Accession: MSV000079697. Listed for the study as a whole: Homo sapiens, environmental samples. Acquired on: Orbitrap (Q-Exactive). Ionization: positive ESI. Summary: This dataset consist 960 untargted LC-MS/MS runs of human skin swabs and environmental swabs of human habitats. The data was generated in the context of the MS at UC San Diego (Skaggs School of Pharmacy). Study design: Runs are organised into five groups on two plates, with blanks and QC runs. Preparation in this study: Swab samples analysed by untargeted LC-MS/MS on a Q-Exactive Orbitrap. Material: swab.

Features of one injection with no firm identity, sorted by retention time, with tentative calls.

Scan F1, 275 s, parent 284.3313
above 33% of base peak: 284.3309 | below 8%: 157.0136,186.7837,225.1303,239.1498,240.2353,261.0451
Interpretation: Ion formula probably C19H42N+. This scan alone may not settle the call.

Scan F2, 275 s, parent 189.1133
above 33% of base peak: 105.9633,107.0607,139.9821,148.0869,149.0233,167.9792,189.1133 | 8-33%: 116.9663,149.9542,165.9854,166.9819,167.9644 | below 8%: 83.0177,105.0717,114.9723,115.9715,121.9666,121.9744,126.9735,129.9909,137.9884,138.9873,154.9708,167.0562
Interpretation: Ion formula probably C10H13N4+. Possibly formed in the source. Some main peaks are unassigned, so the spectrum may be mixed.

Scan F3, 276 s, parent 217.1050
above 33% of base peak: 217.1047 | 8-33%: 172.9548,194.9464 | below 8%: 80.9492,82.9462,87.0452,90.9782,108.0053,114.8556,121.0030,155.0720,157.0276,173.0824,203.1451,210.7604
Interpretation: Likely inorganic or metal-containing ion.

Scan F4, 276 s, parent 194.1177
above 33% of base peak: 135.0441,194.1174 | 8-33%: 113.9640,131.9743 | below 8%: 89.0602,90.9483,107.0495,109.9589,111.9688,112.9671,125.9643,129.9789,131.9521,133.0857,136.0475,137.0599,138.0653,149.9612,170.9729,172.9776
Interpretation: Precursor loses C3H9N to 135.0441. Ion formula probably C11H16NO2+.
Candidates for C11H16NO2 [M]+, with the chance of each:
  (4-carboxyphenyl)methyl-trimethylazanium, C[N+](C)(C)Cc1ccc(C(=O)O)cc1 12%
  something else 88%

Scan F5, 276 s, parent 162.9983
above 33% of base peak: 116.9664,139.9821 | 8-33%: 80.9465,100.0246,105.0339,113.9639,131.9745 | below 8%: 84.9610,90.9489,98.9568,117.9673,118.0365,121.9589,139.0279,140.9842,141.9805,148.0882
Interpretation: Likely inorganic or metal-containing ion.

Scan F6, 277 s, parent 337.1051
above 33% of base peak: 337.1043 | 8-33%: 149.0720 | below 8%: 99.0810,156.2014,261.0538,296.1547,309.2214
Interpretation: Ion formula C18H18NaO5+; adduct and structure open. Another ion of the same compound would help confirm this.

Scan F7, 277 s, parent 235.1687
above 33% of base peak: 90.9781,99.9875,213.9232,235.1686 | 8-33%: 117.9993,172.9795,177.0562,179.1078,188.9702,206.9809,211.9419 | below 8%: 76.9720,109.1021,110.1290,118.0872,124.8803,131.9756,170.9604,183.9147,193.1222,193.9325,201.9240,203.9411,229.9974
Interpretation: Precursor loses C3H6 to 193.1222, C4H8 to 179.1078. Ion formula C15H23O2+; adduct and structure open. This scan alone may not settle the call. Some main peaks are unassigned, so the spectrum may be mixed.

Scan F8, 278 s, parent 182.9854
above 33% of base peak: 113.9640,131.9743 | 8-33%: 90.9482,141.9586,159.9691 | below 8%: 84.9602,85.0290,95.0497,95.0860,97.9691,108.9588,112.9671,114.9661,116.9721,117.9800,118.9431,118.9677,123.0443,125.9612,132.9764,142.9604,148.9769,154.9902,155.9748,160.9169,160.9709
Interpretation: Likely inorganic or metal-containing ion.

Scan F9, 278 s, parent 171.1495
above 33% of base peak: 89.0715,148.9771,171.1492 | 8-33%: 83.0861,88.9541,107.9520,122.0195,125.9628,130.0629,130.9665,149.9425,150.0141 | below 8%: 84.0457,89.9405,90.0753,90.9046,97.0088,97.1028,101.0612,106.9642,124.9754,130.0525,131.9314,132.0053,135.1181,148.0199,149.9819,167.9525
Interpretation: Ion formula C9H19N2O+; adduct and structure open. This scan alone may not settle the call. Some main peaks are unassigned, so the spectrum may be mixed.

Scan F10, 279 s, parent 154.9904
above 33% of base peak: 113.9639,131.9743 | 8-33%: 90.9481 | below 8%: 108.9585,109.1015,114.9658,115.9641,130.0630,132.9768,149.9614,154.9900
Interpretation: Likely inorganic or metal-containing ion.

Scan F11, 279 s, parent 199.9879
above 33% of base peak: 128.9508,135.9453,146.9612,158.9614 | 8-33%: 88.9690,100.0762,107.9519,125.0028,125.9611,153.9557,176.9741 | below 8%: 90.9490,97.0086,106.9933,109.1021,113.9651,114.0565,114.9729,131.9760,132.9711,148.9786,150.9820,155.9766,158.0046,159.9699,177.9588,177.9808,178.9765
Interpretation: Likely inorganic or metal-containing ion.

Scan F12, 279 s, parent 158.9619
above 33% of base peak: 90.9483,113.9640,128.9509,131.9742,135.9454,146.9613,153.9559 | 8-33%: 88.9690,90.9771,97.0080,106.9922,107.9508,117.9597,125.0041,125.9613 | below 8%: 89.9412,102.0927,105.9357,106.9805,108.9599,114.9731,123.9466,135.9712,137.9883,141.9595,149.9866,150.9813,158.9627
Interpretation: Likely inorganic or metal-containing ion.

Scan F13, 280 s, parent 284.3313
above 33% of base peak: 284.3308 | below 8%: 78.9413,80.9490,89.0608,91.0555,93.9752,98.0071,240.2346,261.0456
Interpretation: Ion formula probably C19H42N+. This scan alone may not settle the call.

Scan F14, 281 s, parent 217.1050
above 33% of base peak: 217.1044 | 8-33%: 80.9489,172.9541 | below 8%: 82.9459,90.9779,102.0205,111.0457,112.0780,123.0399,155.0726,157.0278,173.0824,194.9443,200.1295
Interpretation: Likely inorganic or metal-containing ion.

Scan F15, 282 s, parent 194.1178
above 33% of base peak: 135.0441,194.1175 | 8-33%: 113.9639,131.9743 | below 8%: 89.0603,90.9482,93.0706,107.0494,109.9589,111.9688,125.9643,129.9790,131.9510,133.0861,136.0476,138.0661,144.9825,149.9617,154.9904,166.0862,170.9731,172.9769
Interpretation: Precursor loses C3H9N to 135.0441. Ion formula probably C11H16NO2+.
Candidates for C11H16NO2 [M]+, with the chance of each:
  (4-carboxyphenyl)methyl-trimethylazanium, C[N+](C)(C)Cc1ccc(C(=O)O)cc1 12%
  something else 88%
